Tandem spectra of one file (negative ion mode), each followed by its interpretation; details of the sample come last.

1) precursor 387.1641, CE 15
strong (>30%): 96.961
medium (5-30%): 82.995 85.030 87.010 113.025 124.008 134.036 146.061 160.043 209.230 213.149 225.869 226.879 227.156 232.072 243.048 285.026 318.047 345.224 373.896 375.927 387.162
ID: Ion formula probably C18H27O9-. A better scan would help confirm this. Elutes at 6.0 min.

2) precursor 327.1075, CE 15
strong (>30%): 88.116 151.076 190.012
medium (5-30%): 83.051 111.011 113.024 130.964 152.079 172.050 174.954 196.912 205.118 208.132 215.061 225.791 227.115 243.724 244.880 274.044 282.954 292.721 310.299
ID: Ion formula probably C15H19O8-. Some main peaks are unassigned, so the spectrum may be mixed. Elutes at 5.8 min.

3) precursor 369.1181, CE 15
strong (>30%): 163.040 [C9H7O3-]
medium (5-30%): 135.045 [C8H7O2-] 136.047 164.042 178.062 179.067 193.087 [C11H13O3-]
weak (<5%): 99.011 212.812
ID: Ion formula probably C17H21O9-. A better scan would help confirm this. Estimated probability 0.75. Elutes at 5.8 min.

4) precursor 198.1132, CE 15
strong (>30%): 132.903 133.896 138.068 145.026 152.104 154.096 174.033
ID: Ion formula probably C10H16NO3-. A better scan would help confirm this. Some main peaks are unassigned, so the spectrum may be mixed. Elutes at 5.9 min.

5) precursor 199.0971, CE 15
strong (>30%): 99.009 [C4H3O3-]
medium (5-30%): 71.014 [C3H3O2-] 92.027 99.005
ID: Ion formula probably C10H15O4-. A better scan would help confirm this. Estimated probability 0.81. Elutes at 6.0 min.

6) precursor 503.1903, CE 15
strong (>30%): 503.191 [precursor]
weak (<5%): 75.008 [C2H3O3-] 85.030 [C4H5O2-] 99.008 [C4H3O3-] 111.010 [C5H3O3-] 113.024 [C5H5O3-] 129.019 [C5H5O4-] 157.015 [C6H5O5-] 175.026 [C6H7O6-] 283.134 [C18H19O3-] 297.152 [C19H21O3-] 309.148 [C20H21O3-] 311.166 [C20H23O3-] 312.172 327.157 328.166 369.811 408.452 443.169 [C24H27O8- loss of C2H4O2] 461.145 [C23H25O10- loss of C3H6] 485.183 [C26H29O9- loss of H2O] 486.183
ID: Ion formula probably C26H31O10-. Estimated probability 0.55. Elutes at 6.1 min.

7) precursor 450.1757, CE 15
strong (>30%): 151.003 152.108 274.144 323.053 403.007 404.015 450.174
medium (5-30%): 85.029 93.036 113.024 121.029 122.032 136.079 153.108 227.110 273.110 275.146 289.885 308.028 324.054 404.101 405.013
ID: Mass differences fit C6H8O6 to 274.144. Elutes at 5.9 min.

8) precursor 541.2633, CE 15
strong (>30%): 541.263 [precursor]
weak (<5%): 85.029 [C4H5O2-] 113.025 [C5H5O3-] 301.181 [C19H25O3-] 481.240 511.254 [C26H39O10- loss of CH2O] 512.255 523.253 [C27H39O10- loss of H2O] 524.251
ID: Ion formula probably C27H41O11-. A better scan would help confirm this. Estimated probability 0.76. Elutes at 6.1 min.

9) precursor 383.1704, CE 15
strong (>30%): 113.024 [C5H5O3-] 383.171 [precursor]
medium (5-30%): 71.012 85.030 [C4H5O2-] 90.949 165.128 [C11H17O-] 167.134 175.021 179.057 [C6H11O6-] 181.048 189.081 209.120 [C12H17O3-] 211.042 243.139 [C16H19O2-] 258.158 265.142 317.198 325.165 [C17H25O6- loss of C2H2O2] 328.147 347.168 362.165 367.171
ID: Ion formula probably C19H27O8-. Estimated probability 0.78. Elutes at 5.8 min.

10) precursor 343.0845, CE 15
strong (>30%): 149.061 [C9H9O2-] 219.139 [C14H19O2-] 229.017 [C9H9O5S-] 343.084 [precursor]
medium (5-30%): 165.056 [C9H9O3-] 204.115 220.143 230.021
weak (<5%): 79.957 85.030 [C4H5O2-] 113.024 [C5H5O3-] 121.067 [C8H9O-] 135.045 [C8H7O2-] 136.052 137.059 143.836 150.067 151.074 176.081 205.117 218.130 264.131
ID: [M-H]- of C15H20O7S; best candidate, uncertain: gamma-CEHC sulfate, Cc1c(OS(=O)(=O)O)cc2c(c1C)OC(C)(CCC(=O)O)CC2. Estimated probability 0.52. Elutes at 6.0 min.
Chance of each structure for C15H20O7S [M-H]-: 0.52 gamma-CEHC sulfate, Cc1c(OS(=O)(=O)O)cc2c(c1C)OC(C)(CCC(=O)O)CC2; 0.48 not listed

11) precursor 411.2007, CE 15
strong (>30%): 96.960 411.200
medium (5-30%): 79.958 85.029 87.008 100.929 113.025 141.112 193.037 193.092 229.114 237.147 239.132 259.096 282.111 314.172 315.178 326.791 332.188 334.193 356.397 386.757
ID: Ion formula C21H31O8-; adduct and structure open. A better scan would help confirm this. Elutes at 6.0 min.

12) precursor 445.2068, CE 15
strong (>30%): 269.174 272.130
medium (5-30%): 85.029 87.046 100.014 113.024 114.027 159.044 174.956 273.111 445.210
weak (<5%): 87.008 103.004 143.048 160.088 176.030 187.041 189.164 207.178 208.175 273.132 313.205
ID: Ion formula probably C21H33O10-. A better scan would help confirm this. Some main peaks are unassigned, so the spectrum may be mixed. Elutes at 6.1 min.

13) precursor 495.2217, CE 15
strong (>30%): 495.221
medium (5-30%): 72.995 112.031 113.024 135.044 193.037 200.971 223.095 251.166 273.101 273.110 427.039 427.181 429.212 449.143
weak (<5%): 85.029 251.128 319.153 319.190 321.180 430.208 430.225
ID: Ion formula probably C25H35O10-. A better scan would help confirm this. Elutes at 6.1 min.

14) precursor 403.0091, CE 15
strong (>30%): 151.003 285.039 308.029 323.052 [C16H12NaO6- loss of SO3] 403.005 403.013 [precursor]
medium (5-30%): 58.040 65.005 [C4HO-] 107.014 108.021 152.007 167.108 183.140 198.031 199.042 214.156 217.047 264.003 265.011 300.061 324.057 373.224
ID: Likely formula C16H14O9S ([M+Na-2H]-, ion C16H12NaO9S-). Another ion of the same compound would help confirm this. Estimated probability 0.72. Elutes at 5.9 min.

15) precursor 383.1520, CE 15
strong (>30%): 383.152 [precursor]
medium (5-30%): 96.960 [HO4S-] 113.025 [C5H5O3-]
weak (<5%): 75.009 [C2H3O3-] 85.029 [C4H5O2-] 97.083 97.969 116.010 171.088 180.913 194.169 211.169 [C13H23O2-] 222.839 245.019 254.088 303.850 318.095 319.033 337.207 343.177 347.317 368.221
ID: Likely formula C19H28O6S ([M-H]-, ion C19H27O6S-). Class: Steroids and steroid derivatives. A better scan would help confirm this. Estimated probability 0.91. Elutes at 6.1 min.
Chance of each structure for C19H28O6S [M-H]-: 0.20 3beta-sulfooxy-16alpha-hydroxy-androst-5-en-17-one, CC12CCC3C(CC=C4CC(OS(=O)(=O)O)CCC43C)C1CC(O)C2=O; 0.06 CC12CCC3C(C(O)C=C4CC(OS(=O)(=O)O)CCC43C)C1CCC2=O; 0.05 CC12CCC3C(CC=C4CC(O)(OS(=O)(=O)O)CCC43C)C1CCC2=O; 0.05 11-ketoetiocholanolone sulfate, CC12CC(=O)C3C(CCC4CC(OS(=O)(=O)O)CCC43C)C1CCC2=O; 0.04 19-hydroxy-17-oxoandrost-5-en-3-yl sulfuric acid, CC12CCC3C(CC=C4CC(OS(=O)(=O)O)CCC43CO)C1CCC2=O; 0.60 not listed

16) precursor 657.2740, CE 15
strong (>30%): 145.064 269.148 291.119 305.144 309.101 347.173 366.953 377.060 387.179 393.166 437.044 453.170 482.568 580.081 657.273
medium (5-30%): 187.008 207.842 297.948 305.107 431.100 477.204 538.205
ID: Ion formula C31H45O15-; adduct and structure open. A better scan would help confirm this. Some main peaks are unassigned, so the spectrum may be mixed. Elutes at 5.9 min.

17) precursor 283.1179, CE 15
strong (>30%): 131.897 239.129 [C13H19O4- loss of CO2]
medium (5-30%): 63.990 99.044 [C5H7O2-] 128.038 149.908 149.914 151.924 154.123 167.106 195.139 [C12H19O2- loss of C2O4] 197.174 209.161 221.167 223.078 223.894 240.137 241.087 247.819 251.721 265.820 283.118 [precursor]
ID: Ion formula probably C14H19O6-. A better scan would help confirm this. Estimated probability 0.80. Elutes at 5.9 min.

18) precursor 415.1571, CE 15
strong (>30%): 347.169
medium (5-30%): 72.992 85.030 [C4H5O2-] 113.025 [C5H5O3-] 139.967 151.004 213.020 215.068 271.151 [C12H24NaO5-] 280.003 280.983 299.055 324.003 325.238 339.020 348.175 349.170 351.195 358.215
weak (<5%): 116.012 281.288 339.029
ID: Ion formula probably C17H28NaO10-. Another ion of the same compound would help confirm this. Estimated probability 0.71. Elutes at 5.9 min.

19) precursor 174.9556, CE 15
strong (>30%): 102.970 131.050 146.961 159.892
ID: Reads as inorganic or metal-containing ion. A better scan would help confirm this. Estimated probability 0.78. The spectrum may be mixed. Elutes at 5.9 min.

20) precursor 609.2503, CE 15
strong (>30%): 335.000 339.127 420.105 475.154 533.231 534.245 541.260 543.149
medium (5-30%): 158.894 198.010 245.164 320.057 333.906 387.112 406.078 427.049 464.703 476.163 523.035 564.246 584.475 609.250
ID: Ion formula probably C28H42NaO13-. Another ion of the same compound would help confirm this. Elutes at 6.1 min.

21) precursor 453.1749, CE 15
strong (>30%): 233.155 [C15H21O2-] 453.175 [precursor]
medium (5-30%): 71.015 [C3H3O2-] 113.026 [C5H5O3-] 150.069 163.077 [C10H11O2-] 232.147 234.156 276.136 277.142 [C16H21O4-] 278.147
weak (<5%): 85.030 [C4H5O2-] 165.093 [C10H13O2-] 193.033 233.077 277.150 302.973 384.159 387.204 389.219 391.173 [C21H27O7- loss of CH2O3] 411.210
ID: [M-H]- of C22H30O10; probably alpha-CEHC glucuronide, Cc1c(C)c2c(c(C)c1OC1OC(C(=O)O)C(O)C(O)C1O)CCC(C)(CCC(=O)O)O2 or a near isomer. Class: Organooxygen compounds. Estimated probability 0.83. Elutes at 6.1 min.
Chance of each structure for C22H30O10 [M-H]-: 0.20 alpha-CEHC glucuronide, Cc1c(C)c2c(c(C)c1OC1OC(C(=O)O)C(O)C(O)C1O)CCC(C)(CCC(=O)O)O2; 0.80 not listed

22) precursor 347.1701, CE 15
strong (>30%): 347.170 [precursor]
medium (5-30%): 85.030 [C4H5O2-] 113.025 [C5H5O3-] 153.128 [C10H17O-] 155.108 [C9H15O2-]
weak (<5%): 69.033 [C4H5O-] 75.008 [C2H3O3-] 111.008 [C5H3O3-] 115.028 116.012 127.114 137.096 [C9H13O-] 138.101 138.913 139.006 154.125 157.014 [C6H5O5-] 171.137 172.981 201.152 261.265 280.995
ID: Ion formula probably C16H27O8-. Estimated probability 0.62. Elutes at 5.8 min.

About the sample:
Mass spectrometer: Waters SYNAPT G2-S
